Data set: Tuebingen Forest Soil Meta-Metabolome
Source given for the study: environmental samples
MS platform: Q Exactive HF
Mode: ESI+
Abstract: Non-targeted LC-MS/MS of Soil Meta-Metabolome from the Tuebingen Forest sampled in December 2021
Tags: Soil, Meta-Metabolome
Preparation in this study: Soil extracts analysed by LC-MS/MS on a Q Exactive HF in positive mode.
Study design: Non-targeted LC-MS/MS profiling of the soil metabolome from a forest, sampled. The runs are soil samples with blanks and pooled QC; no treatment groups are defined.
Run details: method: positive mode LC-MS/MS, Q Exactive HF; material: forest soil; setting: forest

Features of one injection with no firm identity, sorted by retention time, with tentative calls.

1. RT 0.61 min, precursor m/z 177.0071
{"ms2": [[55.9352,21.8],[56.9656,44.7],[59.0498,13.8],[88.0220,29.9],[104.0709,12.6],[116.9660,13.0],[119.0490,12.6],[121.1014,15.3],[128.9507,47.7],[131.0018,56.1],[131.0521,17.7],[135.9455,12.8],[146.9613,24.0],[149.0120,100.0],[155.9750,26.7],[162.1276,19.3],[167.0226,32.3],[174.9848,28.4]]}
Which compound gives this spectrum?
Losses from the precursor: CO to 149.0120, CH2O2 to 131.0018.

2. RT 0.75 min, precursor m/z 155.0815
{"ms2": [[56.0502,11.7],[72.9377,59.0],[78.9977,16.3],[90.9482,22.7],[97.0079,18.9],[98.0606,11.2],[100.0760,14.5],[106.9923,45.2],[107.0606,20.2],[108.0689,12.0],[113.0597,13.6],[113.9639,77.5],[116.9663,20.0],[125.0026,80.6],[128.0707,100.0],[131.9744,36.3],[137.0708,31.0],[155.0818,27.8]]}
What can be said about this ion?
Ion C7H11N2O2+, likely [M+H]+ of C7H10N2O2; structure open. Some main peaks are unassigned, so the spectrum may be mixed.

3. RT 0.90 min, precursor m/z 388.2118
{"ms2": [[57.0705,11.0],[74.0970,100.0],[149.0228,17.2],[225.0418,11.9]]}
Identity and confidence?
Ion formula probably C22H30NO5+.
Peak assignments: 57.0705: C4H9+; 149.0228: C8H5O3+

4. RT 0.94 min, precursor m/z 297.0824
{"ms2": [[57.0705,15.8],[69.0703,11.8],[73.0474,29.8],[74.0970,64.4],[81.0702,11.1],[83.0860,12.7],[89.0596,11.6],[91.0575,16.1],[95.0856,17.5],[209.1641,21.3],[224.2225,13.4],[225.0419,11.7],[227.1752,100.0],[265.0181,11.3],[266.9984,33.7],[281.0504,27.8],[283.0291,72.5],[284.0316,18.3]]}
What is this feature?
Fragments with one fitting formula: 95.0856 C7H11+, 89.0596 C4H9O2+, 83.0860 C6H11+, 81.0702 C6H9+, 74.0970 C4H12N+, 69.0703 C5H9+.

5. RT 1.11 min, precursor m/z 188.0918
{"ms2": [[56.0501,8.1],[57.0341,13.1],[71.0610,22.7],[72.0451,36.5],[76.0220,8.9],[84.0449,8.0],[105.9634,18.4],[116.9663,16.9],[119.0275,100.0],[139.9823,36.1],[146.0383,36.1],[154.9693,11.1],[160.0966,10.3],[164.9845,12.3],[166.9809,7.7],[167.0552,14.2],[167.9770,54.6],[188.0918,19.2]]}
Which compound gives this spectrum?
Ion formula probably C8H14NO4+. Some main peaks are unassigned, so the spectrum may be mixed.

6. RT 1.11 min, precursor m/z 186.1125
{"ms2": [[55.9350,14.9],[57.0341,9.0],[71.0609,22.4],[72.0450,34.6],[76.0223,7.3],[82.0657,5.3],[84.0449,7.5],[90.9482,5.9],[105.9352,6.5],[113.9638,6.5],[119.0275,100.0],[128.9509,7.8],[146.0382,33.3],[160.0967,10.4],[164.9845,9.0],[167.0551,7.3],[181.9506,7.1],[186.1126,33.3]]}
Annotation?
Ion C9H16NO3+, likely [M+H]+ of C9H15NO3; structure open. Some main peaks are unassigned, so the spectrum may be mixed.

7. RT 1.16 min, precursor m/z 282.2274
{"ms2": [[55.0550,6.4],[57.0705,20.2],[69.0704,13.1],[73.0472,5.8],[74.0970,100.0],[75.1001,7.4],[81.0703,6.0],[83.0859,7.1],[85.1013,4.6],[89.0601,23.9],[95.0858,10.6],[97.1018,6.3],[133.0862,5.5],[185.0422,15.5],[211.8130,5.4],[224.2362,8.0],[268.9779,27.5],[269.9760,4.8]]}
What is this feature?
Ion formula probably C13H32NO5+. Another ion of the same compound would help confirm this.
Peak assignments: 55.0550: C4H7+; 57.0705: C4H9+; 69.0704: C5H9+; 74.0970: C4H12N+; 81.0703: C6H9+; 83.0859: C6H11+; 85.1013: C6H13+; 89.0601: C4H9O2+; 95.0858: C7H11+; 97.1018: C7H13+

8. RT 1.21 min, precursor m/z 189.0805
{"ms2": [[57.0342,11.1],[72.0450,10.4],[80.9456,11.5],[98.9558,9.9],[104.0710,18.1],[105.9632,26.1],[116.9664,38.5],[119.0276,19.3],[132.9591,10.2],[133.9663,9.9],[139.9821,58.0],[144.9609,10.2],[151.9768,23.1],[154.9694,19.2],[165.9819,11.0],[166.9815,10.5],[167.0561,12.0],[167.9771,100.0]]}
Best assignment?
Ion formula probably C6H13N4OS+. The call may need more than this one scan. Some main peaks are unassigned, so the spectrum may be mixed.

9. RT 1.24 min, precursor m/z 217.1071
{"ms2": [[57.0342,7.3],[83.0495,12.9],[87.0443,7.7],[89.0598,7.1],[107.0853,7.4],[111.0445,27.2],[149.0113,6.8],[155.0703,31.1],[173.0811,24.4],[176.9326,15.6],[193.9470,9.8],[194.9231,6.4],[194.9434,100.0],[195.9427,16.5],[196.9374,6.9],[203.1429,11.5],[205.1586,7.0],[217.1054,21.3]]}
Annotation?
Ion formula probably C10H17O5+. Another ion of the same compound would help confirm this. Some main peaks are unassigned, so the spectrum may be mixed.

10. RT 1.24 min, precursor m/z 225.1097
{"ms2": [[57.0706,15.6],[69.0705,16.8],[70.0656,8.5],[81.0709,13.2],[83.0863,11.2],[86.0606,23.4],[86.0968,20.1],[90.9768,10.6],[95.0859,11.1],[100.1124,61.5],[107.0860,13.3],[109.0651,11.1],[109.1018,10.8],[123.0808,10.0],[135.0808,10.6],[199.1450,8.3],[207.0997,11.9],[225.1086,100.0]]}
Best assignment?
Losses from the precursor: H2O to 207.0997. Fragments with one fitting formula: 95.0859 C7H11+, 86.0968 C5H12N+, 86.0606 C4H8NO+, 70.0656 C4H8N+.

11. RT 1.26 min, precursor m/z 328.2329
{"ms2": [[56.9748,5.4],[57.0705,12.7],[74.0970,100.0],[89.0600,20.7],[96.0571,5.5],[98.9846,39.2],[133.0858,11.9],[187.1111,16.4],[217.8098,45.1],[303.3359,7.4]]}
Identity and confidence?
Composition C14H34NO7+; not identified further. This scan alone may not settle the call.
Peak assignments: 57.0705: C4H9+; 89.0600: C4H9O2+

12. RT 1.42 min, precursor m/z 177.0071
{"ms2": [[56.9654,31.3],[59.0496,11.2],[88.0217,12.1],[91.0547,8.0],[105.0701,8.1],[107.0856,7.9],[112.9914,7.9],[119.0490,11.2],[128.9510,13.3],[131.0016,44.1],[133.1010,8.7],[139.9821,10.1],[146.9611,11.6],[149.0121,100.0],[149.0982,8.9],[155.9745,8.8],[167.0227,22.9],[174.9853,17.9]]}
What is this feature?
Probably not a sample metabolite as such: calcium adduct ion, CaC4H9O5+. This scan alone may not settle the call.

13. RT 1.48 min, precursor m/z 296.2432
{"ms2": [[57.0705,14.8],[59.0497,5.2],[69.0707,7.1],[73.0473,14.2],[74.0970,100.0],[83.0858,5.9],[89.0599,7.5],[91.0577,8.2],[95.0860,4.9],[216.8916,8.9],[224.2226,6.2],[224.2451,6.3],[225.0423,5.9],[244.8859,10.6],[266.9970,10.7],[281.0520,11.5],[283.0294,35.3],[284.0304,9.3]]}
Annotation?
Ion formula probably C14H34NO5+. Another ion of the same compound would help confirm this.
Peak assignments: 57.0705: C4H9+; 59.0497: C3H7O+; 69.0707: C5H9+; 74.0970: C4H12N+; 83.0858: C6H11+; 89.0599: C4H9O2+; 95.0860: C7H11+

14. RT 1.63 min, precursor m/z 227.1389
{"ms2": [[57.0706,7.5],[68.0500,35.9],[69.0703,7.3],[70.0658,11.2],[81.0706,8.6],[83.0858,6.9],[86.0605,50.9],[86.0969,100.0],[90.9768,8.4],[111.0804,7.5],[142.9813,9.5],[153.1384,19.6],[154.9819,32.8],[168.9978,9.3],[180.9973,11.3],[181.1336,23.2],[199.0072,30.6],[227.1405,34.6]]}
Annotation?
Ion C11H19N2O3+, likely [M+H]+ of C11H18N2O3; structure open.
Peak assignments: 57.0706: C4H9+; 68.0500: C4H6N+; 69.0703: C5H9+; 70.0658: C4H8N+; 81.0706: C6H9+; 83.0858: C6H11+; 86.0605: C4H8NO+; 86.0969: C5H12N+; 111.0804: C7H11O+; 153.1384: C9H17N2+ (loss of C2H2O3); 181.1336: C10H17N2O+ (loss of CH2O2); 227.1405: C11H19N2O3+ (precursor)

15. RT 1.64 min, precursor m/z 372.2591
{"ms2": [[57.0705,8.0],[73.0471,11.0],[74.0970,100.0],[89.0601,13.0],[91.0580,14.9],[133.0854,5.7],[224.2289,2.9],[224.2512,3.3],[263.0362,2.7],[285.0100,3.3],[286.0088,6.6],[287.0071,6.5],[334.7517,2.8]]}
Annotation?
Composition C16H38NO8+; not identified further. Likely class: Organooxygen compounds. This scan alone may not settle the call.
Peak assignments: 57.0705: C4H9+; 89.0601: C4H9O2+

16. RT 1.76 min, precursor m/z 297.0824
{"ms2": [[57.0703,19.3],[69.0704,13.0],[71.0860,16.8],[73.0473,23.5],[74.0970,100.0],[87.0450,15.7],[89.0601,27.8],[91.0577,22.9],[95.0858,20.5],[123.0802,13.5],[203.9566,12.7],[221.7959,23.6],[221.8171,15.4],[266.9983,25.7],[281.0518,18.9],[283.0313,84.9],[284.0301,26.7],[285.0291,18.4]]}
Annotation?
Fragments with one fitting formula: 123.0802 C8H11O+, 95.0858 C7H11+, 89.0601 C4H9O2+, 74.0970 C4H12N+, 71.0860 C5H11+, 69.0704 C5H9+, 57.0703 C4H9+.

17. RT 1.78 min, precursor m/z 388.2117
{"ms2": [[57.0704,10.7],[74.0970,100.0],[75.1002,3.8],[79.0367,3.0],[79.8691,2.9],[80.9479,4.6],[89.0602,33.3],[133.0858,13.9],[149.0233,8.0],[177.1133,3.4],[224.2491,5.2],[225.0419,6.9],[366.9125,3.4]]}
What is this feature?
Ion formula probably C22H30NO5+.
Peak assignments: 57.0704: C4H9+; 149.0233: C8H5O3+

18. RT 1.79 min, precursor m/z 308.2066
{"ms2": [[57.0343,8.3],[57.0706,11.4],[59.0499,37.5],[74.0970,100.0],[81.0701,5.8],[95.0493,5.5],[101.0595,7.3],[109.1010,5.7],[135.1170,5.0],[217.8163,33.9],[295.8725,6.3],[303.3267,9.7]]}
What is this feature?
Ion formula probably C14H30NO6+.
Chance of each structure for C14H29NO6 [M+H]+: CCC1OC(OC)C(O)C(OCC(O)N(CC)CC)C1O: 0.17; other: 0.83
Peak assignments: 57.0343: C3H5O+; 57.0706: C4H9+; 59.0499: C3H7O+; 74.0970: C4H12N+; 81.0701: C6H9+; 95.0493: C6H7O+; 101.0595: C5H9O2+; 109.1010: C8H13+

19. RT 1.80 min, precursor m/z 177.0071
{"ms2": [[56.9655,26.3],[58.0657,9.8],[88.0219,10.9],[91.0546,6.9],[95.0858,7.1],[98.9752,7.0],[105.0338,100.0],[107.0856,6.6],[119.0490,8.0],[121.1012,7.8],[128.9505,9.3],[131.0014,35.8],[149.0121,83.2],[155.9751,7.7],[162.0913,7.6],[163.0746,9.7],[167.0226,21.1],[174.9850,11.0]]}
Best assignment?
Probably not a sample metabolite as such: calcium adduct ion, CaC4H9O5+. This scan alone may not settle the call.

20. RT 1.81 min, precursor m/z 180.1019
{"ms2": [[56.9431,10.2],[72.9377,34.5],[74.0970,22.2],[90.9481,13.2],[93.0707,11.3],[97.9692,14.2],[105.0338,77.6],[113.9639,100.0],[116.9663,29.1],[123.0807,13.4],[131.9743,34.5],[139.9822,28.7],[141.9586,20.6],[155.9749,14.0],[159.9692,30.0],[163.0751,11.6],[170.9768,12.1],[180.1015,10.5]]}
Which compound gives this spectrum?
Ion formula probably C10H14NO2+. Some main peaks are unassigned, so the spectrum may be mixed.

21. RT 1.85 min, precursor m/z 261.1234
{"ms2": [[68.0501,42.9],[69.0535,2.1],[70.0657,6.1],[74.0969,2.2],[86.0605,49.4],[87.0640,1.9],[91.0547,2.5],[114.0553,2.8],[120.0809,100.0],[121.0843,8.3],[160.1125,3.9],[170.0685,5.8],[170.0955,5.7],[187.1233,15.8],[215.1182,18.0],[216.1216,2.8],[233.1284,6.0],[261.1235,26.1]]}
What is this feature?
Likely cyclo(-L-Phe-D-6-Hyp), O=C1C(Cc2ccccc2)N=C(O)C2(O)CCCN12 or a close isomer (C14H16N2O3, [M+H]+).
Chance of each structure for C14H16N2O3 [M+H]+: cyclo(Phe-4-Hyp), O=C1C(Cc2ccccc2)N=C(O)C2CC(O)CN12: 0.30; cyclo(-L-Phe-D-6-Hyp), O=C1C(Cc2ccccc2)N=C(O)C2(O)CCCN12: 0.22; O=C1NC(Cc2ccccc2)C(=O)N2CCC(O)C12: 0.08; 3S-hydroxylcyclo(S-Pro-S-Phe), O=C1NC(Cc2ccccc2)C(=O)N2C(O)CCC12: 0.06; other: 0.34
Peak assignments: 68.0501: C4H6N+; 70.0657: C4H8N+; 86.0605: C4H8NO+; 120.0809: C8H10N+; 187.1233: C12H15N2+ (loss of C2H2O3); 215.1182: C13H15N2O+ (loss of CH2O2); 233.1284: C13H17N2O2+ (loss of CO); 261.1235: C14H17N2O3+ (precursor)

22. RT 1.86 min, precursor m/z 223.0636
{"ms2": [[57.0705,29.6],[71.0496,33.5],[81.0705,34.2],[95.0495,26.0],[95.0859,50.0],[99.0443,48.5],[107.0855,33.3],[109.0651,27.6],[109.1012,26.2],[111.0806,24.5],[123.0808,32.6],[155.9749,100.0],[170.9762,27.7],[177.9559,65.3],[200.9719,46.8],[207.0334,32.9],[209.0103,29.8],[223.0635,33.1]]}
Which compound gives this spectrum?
Fragments with one fitting formula: 111.0806 C7H11O+, 109.0651 C7H9O+, 107.0855 C8H11+, 99.0443 C5H7O2+, 95.0859 C7H11+, 95.0495 C6H7O+, 71.0496 C4H7O+.

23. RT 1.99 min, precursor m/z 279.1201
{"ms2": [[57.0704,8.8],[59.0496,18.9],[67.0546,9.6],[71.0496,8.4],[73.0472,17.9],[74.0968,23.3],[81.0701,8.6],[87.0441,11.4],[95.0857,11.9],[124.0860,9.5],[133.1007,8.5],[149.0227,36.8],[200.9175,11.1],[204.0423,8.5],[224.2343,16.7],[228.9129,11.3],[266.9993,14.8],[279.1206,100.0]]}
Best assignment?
Ion formula probably C13H20NaO5+.
Peak assignments: 57.0704: C4H9+; 59.0496: C3H7O+; 67.0546: C5H7+; 71.0496: C4H7O+; 81.0701: C6H9+; 87.0441: C4H7O2+; 95.0857: C7H11+; 149.0227: C8H5O3+; 279.1206: C13H20NaO5+ (precursor)

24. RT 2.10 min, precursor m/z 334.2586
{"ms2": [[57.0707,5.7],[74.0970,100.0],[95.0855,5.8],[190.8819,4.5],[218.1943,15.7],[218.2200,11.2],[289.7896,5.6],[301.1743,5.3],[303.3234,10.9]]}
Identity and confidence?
Ion formula probably C17H36NO5+.
Peak assignments: 57.0707: C4H9+; 74.0970: C4H12N+; 95.0855: C7H11+

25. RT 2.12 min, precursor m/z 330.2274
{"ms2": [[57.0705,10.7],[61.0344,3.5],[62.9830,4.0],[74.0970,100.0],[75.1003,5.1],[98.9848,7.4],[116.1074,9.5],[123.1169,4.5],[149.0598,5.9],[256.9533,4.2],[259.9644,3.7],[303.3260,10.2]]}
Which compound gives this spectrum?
Ion formula probably C17H32NO5+.
Peak assignments: 57.0705: C4H9+; 74.0970: C4H12N+; 116.1074: C6H14NO+; 149.0598: C9H9O2+
